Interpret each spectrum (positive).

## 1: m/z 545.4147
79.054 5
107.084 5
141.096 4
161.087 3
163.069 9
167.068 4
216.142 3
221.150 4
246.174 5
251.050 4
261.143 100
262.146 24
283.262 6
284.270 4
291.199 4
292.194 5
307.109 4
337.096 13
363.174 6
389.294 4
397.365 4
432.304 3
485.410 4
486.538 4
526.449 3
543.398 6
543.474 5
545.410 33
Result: Ion formula probably C32H58NaO5+. This scan alone may not settle the call. Some main peaks are unassigned, so the spectrum may be mixed. Observed at 10.4 min.

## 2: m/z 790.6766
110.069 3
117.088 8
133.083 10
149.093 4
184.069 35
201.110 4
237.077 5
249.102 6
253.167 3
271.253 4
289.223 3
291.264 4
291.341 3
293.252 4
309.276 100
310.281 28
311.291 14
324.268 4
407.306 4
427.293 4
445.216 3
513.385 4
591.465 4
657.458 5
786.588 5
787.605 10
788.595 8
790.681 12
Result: A weak lead: SM 39:1;O2, C44H89N2O6P, [M+NH4]+. Observed at 10.5 min.
Peaks:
- m/z 324.268 C23H34N+
- m/z 790.681 C44H93N3O6P+ (precursor)

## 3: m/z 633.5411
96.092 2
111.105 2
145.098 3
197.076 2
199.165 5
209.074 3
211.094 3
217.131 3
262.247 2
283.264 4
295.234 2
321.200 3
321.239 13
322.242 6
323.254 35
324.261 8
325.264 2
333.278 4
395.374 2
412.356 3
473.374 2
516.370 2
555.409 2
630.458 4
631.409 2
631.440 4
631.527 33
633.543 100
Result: Ion formula probably C38H74NaO5+. This ion alone may not settle the call. Observed at 10.5 min.

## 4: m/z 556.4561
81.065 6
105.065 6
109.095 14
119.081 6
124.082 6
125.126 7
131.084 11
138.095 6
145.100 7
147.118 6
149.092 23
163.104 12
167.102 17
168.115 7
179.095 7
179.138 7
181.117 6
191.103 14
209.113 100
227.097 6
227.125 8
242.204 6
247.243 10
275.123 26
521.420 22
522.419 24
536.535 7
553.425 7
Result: Losses from the precursor: H2O + NH3 to 521.420. By mass alone: 131.084 C10H11+, 119.081 C4H11N2O2+. Observed at 10.6 min.

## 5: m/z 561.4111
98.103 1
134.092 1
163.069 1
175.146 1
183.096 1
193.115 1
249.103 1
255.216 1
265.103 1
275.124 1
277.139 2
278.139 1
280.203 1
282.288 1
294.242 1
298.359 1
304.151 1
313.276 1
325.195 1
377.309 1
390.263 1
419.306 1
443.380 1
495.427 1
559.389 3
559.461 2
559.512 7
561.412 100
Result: Ion formula probably C34H57O6+. This scan alone may not settle the call. Observed at 10.6 min.

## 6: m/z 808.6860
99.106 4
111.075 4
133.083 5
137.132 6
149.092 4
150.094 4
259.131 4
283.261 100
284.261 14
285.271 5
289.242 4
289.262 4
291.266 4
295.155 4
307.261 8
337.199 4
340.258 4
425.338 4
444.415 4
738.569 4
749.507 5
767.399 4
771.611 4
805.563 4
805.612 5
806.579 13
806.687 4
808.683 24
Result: [M+NH4]+ of C45H90O10; a weak lead is CCCCCCCCCCCCCCCC(=O)OCCOCCOCCOCCOCCOCCOCCOCCOCCCCCCCCCCCCC or something close to it. This scan alone may not settle the call. Observed at 10.6 min.
Structure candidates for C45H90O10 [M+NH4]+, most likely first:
- CCCCCCCCCCCCCCCC(=O)OCCOCCOCCOCCOCCOCCOCCOCCOCCCCCCCCCCCCC, p=0.70
- not listed, p=0.30
Peaks:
- m/z 137.132 C10H17+
- m/z 283.261 C18H35O2+
- m/z 307.261 C20H35O2+
- m/z 337.199 C19H29O5+
- m/z 808.683 C45H94NO10+ (precursor)

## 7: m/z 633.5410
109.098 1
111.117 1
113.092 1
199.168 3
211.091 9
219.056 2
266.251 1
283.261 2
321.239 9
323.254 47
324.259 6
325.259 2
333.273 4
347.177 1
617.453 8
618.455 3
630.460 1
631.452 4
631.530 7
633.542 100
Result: Likely formula C38H74O5 ([M+Na]+, ion C38H74NaO5+). This ion alone may not settle the call. Observed at 10.6 min.
Peaks:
- m/z 199.168 C12H23O2+
- m/z 321.239 C18H34NaO3+
- m/z 323.254 C18H36NaO3+
- m/z 633.542 C38H74NaO5+ (precursor)

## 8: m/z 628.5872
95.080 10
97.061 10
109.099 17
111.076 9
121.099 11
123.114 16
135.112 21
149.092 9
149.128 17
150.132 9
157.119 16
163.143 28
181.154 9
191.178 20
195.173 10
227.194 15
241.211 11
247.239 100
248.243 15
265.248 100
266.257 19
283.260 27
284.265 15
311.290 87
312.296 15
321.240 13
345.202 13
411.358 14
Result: By mass alone: 149.128 C6H17N2O2+, 149.092 C5H13N2O3+, 135.112 C5H15N2O2+. Observed at 10.6 min.

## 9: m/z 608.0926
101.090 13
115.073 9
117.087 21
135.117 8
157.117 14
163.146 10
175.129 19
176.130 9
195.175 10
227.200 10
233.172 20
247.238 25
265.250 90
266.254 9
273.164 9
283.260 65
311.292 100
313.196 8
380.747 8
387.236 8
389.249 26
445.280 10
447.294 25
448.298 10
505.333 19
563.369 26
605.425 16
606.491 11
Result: By mass alone: 135.117 C10H15+. Observed at 10.6 min.

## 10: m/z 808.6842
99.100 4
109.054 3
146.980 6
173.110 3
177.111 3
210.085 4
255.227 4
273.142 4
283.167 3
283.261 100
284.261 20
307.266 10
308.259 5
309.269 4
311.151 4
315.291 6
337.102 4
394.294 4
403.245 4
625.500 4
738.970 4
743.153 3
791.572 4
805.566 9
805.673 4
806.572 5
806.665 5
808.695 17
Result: [M+NH4]+ of C45H90O10; a weak lead is CCCCCCCCCCCCCCCC(=O)OCCOCCOCCOCCOCCOCCOCCOCCOCCCCCCCCCCCCC or something close to it. This scan alone may not settle the call. Observed at 10.6 min.
Structure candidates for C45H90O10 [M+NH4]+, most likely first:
- CCCCCCCCCCCCCCCC(=O)OCCOCCOCCOCCOCCOCCOCCOCCOCCCCCCCCCCCCC, p=0.70
- not listed, p=0.30
Peaks:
- m/z 283.261 C18H35O2+
- m/z 308.259 C19H34NO2+

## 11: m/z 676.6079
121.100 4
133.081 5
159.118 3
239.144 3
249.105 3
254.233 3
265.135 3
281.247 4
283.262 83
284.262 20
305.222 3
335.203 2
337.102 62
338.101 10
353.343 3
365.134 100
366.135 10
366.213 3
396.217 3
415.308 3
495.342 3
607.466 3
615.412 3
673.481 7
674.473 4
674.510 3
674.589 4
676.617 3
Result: Ion formula probably C39H82NO7+. Observed at 10.7 min.

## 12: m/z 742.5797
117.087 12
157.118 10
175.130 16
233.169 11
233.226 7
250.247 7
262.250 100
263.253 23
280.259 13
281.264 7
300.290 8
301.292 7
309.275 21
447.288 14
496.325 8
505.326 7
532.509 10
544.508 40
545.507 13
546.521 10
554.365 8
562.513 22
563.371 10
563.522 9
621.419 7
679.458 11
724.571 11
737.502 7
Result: Composition C42H80NO9+; not identified further. Some main peaks are unassigned, so the spectrum may be mixed. Observed at 10.8 min.

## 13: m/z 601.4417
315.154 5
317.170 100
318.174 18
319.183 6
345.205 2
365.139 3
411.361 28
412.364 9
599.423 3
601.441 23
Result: Ion formula probably C37H61O6+. This scan alone may not settle the call. Some main peaks are unassigned, so the spectrum may be mixed. Observed at 10.8 min.

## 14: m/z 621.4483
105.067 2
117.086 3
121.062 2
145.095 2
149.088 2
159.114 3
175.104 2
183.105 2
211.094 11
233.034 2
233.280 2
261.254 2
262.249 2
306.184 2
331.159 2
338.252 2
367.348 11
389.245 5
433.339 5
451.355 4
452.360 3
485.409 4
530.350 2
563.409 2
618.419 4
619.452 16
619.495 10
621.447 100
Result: Ion formula probably C38H62NaO5+. This ion alone may not settle the call. Observed at 10.9 min.

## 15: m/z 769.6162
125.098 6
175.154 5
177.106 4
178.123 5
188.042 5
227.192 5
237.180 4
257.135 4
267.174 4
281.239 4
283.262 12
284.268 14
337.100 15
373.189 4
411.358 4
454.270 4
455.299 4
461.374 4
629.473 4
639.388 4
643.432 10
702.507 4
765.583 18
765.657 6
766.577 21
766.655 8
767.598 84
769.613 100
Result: Ion formula probably C43H86NaO9+. This ion alone may not settle the call. Observed at 10.9 min.

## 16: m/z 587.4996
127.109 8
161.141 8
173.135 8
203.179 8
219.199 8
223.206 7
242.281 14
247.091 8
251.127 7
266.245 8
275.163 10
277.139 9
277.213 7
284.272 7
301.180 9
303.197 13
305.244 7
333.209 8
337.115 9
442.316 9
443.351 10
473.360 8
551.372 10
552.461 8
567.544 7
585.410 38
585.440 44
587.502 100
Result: Losses from the precursor: H2O + NH3 to 552.461. Observed at 10.9 min.

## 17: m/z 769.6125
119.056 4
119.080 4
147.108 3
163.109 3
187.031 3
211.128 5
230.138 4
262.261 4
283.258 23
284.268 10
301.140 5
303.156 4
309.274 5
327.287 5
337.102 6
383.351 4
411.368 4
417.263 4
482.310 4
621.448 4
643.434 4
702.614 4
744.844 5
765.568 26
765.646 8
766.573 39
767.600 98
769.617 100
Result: Ion formula probably C43H86NaO9+. This ion alone may not settle the call. Observed at 10.9 min.

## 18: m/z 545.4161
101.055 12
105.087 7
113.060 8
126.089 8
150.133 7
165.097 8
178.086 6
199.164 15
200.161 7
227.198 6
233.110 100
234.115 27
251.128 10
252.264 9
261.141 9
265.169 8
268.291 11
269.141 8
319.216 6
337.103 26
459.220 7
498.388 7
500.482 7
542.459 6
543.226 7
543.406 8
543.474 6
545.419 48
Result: Ion formula probably C32H58NaO5+. This scan alone may not settle the call. Some main peaks are unassigned, so the spectrum may be mixed. Observed at 11.0 min.

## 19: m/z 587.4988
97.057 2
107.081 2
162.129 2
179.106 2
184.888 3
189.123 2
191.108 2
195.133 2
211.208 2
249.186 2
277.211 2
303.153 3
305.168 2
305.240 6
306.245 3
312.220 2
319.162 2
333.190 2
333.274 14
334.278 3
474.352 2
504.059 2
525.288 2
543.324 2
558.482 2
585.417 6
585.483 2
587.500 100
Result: Composition C36H68NaO4+; not identified further. This ion alone may not settle the call. Observed at 11.0 min.

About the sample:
Source: Homo sapiens
Mass spectrometer: maXis
Study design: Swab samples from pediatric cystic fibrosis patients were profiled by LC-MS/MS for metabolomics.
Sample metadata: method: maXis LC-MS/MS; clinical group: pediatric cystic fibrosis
Project: Pediatric CF samples
Tags: Cystic fibrosis, pediatric
Repository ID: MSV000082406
